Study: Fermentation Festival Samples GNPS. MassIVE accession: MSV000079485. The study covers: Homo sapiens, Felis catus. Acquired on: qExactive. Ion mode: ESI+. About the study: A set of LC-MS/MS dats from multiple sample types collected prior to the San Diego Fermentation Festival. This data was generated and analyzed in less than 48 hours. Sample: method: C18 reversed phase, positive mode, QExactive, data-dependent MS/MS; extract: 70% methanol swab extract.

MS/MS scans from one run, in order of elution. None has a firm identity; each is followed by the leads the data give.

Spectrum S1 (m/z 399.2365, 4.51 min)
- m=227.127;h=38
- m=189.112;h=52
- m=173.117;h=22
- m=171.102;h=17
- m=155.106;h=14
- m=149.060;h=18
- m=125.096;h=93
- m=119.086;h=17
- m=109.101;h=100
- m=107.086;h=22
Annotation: By mass alone: 173.117 C9H17O3+, 171.102 C9H15O3+, 125.096 C8H13O+, 119.086 C9H11+, 109.101 C8H13+, 107.086 C8H11+. No confident formula. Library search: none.

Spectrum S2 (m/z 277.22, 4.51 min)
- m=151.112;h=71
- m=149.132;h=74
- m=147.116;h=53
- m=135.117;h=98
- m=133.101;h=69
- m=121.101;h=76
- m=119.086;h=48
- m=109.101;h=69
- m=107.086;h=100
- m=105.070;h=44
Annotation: No confident formula. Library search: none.

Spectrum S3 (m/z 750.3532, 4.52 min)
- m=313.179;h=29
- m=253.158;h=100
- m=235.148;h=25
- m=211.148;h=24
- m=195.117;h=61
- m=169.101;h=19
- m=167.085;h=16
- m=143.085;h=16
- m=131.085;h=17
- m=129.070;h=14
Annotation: By mass alone: 169.101 C13H13+, 143.085 C11H11+, 131.085 C10H11+, 129.070 C10H9+. No confident formula. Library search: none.

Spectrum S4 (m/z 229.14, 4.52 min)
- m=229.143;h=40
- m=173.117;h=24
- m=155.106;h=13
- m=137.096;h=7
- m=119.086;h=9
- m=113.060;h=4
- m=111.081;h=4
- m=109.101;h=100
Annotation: By mass alone: 173.117 C9H17O3+, 155.106 C9H15O2+. No confident formula. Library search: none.

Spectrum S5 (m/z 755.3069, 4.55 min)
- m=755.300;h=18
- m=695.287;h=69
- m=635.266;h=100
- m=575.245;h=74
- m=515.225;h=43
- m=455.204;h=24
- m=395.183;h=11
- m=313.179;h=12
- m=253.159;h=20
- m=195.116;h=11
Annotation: No confident formula. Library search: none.

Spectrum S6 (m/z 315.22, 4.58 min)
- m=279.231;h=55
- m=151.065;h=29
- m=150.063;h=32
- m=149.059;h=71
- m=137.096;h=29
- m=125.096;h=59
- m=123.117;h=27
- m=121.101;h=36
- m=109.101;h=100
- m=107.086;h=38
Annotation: By mass alone: 137.096 C9H13O+, 125.096 C8H13O+, 123.117 C9H15+, 109.101 C8H13+, 107.086 C8H11+. No confident formula. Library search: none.

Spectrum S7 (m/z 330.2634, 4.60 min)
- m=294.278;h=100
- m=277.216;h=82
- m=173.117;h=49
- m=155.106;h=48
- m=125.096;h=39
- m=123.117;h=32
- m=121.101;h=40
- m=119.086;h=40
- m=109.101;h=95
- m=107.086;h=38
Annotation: By mass alone: 173.117 C9H17O3+, 155.106 C9H15O2+, 125.096 C8H13O+, 123.117 C9H15+, 119.086 C9H11+, 109.101 C8H13+, 107.086 C8H11+. No confident formula. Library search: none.

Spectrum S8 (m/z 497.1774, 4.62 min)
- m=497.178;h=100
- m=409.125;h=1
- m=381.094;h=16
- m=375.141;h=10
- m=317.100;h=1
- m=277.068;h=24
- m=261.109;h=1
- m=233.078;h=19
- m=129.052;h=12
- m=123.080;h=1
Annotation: No confident formula. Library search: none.

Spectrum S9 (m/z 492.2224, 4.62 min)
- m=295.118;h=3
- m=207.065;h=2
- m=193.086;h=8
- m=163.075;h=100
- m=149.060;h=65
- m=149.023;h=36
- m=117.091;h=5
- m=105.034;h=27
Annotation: By mass alone: 117.091 C6H13O2+. No confident formula. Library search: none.

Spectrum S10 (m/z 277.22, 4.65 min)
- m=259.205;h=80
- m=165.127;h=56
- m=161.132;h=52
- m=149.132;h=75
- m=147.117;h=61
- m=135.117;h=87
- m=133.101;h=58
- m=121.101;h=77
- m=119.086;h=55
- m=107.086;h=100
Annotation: No confident formula. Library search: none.

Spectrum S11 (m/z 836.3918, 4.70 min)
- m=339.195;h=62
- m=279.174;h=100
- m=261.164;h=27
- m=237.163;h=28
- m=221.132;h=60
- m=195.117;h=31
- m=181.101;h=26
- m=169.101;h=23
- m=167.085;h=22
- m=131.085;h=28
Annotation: By mass alone: 169.101 C13H13+, 131.085 C10H11+. No confident formula. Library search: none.

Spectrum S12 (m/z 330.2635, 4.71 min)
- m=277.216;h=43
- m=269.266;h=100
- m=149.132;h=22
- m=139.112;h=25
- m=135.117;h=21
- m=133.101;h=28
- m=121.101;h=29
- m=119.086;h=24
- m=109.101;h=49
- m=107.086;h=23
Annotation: By mass alone: 139.112 C9H15O+, 119.086 C9H11+, 109.101 C8H13+, 107.086 C8H11+. No confident formula. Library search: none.

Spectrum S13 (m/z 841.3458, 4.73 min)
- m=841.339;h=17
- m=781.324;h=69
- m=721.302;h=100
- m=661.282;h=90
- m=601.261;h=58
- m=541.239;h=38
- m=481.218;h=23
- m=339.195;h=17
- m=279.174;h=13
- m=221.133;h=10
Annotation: No confident formula. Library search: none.

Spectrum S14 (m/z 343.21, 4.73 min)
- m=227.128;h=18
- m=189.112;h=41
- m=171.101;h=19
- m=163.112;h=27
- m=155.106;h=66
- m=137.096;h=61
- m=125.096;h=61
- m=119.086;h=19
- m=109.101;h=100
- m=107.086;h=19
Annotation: By mass alone: 163.112 C11H15O+, 155.106 C9H15O2+, 137.096 C9H13O+, 125.096 C8H13O+, 119.086 C9H11+, 109.101 C8H13+, 107.086 C8H11+. No confident formula. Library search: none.

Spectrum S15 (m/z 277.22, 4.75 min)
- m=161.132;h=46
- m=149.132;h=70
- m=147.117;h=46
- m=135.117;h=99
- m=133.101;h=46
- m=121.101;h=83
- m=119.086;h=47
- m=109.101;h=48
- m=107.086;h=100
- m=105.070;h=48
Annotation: No confident formula. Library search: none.

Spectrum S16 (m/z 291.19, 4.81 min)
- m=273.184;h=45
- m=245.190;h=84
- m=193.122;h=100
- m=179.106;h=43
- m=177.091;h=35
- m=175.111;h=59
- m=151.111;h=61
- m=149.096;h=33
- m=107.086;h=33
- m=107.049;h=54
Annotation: By mass alone: 107.086 C8H11+. No confident formula. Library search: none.

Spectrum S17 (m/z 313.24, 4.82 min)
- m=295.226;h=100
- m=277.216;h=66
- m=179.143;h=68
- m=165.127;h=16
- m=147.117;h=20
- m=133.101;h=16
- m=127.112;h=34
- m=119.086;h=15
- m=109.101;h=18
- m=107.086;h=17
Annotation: By mass alone: 109.101 C8H13+, 107.086 C8H11+. No confident formula. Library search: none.

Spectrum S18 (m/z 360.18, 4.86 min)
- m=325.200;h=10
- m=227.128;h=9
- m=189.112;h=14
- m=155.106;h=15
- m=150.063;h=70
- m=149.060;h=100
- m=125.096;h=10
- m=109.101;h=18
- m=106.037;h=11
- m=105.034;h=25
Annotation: By mass alone: 155.106 C9H15O2+, 125.096 C8H13O+, 109.101 C8H13+. No confident formula. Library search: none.

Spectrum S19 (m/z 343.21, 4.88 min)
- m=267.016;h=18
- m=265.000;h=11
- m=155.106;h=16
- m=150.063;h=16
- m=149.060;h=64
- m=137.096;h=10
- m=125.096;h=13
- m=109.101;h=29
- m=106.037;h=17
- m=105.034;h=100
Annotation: By mass alone: 155.106 C9H15O2+, 137.096 C9H13O+, 125.096 C8H13O+, 109.101 C8H13+. No confident formula. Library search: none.

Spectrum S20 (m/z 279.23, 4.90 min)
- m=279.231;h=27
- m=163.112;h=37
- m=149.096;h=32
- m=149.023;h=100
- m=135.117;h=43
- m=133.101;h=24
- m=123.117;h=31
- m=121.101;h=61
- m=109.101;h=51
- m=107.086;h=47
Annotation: By mass alone: 163.112 C11H15O+, 149.096 C10H13O+, 135.117 C10H15+, 133.101 C10H13+, 123.117 C9H15+. No confident formula. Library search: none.

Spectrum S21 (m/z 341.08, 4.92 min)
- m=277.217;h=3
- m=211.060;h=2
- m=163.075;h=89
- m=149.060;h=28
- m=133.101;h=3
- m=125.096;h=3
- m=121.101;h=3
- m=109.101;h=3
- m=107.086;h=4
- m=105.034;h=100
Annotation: No confident formula. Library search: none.

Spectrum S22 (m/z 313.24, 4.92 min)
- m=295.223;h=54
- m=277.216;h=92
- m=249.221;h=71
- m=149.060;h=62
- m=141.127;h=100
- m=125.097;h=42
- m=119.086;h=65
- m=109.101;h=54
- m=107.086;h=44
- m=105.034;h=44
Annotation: By mass alone: 109.101 C8H13+, 107.086 C8H11+. No confident formula. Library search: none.

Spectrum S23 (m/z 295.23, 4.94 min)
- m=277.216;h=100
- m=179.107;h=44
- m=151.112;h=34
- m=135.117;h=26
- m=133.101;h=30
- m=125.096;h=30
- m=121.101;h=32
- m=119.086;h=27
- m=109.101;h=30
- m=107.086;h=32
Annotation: No confident formula. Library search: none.

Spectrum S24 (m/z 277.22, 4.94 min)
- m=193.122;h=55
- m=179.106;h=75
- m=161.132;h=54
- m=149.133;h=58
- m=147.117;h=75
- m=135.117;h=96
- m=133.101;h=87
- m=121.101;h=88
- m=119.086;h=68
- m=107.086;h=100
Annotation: No confident formula. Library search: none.

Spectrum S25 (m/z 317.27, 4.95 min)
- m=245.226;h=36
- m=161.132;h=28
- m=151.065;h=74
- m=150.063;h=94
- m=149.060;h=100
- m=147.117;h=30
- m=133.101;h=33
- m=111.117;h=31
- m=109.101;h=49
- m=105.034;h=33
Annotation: By mass alone: 111.117 C8H15+, 109.101 C8H13+. No confident formula. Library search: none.

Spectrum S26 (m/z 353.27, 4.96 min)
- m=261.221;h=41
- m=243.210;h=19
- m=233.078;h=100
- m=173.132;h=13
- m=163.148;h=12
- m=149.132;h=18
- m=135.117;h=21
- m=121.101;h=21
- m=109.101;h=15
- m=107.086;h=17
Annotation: By mass alone: 163.148 C12H19+, 149.132 C11H17+, 135.117 C10H15+, 109.101 C8H13+, 107.086 C8H11+. No confident formula. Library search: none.

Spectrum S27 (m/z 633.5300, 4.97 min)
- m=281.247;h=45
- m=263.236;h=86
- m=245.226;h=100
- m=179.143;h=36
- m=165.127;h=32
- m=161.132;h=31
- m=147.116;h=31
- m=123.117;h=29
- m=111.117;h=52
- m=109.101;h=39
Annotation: By mass alone: 165.127 C11H17O+, 161.132 C12H17+, 147.116 C11H15+, 123.117 C9H15+, 111.117 C8H15+, 109.101 C8H13+. No confident formula. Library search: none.

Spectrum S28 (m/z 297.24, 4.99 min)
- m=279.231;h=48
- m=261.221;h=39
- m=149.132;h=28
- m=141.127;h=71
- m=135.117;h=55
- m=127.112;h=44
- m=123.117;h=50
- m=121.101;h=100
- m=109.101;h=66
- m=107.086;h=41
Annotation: No confident formula. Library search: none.

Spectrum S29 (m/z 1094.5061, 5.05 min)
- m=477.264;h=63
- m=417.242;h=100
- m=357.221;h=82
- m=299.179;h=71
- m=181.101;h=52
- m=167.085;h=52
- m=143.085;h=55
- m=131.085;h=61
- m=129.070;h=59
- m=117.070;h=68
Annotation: By mass alone: 143.085 C11H11+, 131.085 C10H11+, 129.070 C10H9+, 117.070 C9H9+. No confident formula. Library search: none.

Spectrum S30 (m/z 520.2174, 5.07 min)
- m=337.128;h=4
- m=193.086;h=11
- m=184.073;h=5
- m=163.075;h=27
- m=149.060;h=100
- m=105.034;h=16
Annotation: No confident formula. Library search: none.

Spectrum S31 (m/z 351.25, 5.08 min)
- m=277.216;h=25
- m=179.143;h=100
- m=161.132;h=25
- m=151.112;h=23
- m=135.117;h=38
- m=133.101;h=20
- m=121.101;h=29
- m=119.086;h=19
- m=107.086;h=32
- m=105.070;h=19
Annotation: By mass alone: 151.112 C10H15O+, 135.117 C10H15+, 133.101 C10H13+, 119.086 C9H11+, 107.086 C8H11+, 105.070 C8H9+. No confident formula. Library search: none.

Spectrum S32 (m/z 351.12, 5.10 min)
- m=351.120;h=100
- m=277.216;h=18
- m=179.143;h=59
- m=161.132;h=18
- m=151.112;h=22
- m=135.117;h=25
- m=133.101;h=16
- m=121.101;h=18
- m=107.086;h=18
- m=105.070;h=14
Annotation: By mass alone: 161.132 C12H17+, 151.112 C10H15O+, 135.117 C10H15+, 133.101 C10H13+, 107.086 C8H11+, 105.070 C8H9+. No confident formula. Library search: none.

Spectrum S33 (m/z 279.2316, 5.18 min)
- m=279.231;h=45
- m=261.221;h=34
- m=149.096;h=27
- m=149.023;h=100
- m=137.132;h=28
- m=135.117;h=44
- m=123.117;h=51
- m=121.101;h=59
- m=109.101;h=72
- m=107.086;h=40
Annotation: By mass alone: 149.096 C10H13O+, 137.132 C10H17+, 135.117 C10H15+, 123.117 C9H15+, 109.101 C8H13+, 107.086 C8H11+. No confident formula. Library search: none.

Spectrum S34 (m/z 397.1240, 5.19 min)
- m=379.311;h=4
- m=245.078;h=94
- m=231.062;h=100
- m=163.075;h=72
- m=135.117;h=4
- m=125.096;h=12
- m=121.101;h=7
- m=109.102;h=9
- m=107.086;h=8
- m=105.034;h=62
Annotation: By mass alone: 125.096 C8H13O+, 109.102 C8H13+, 107.086 C8H11+. No confident formula. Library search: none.
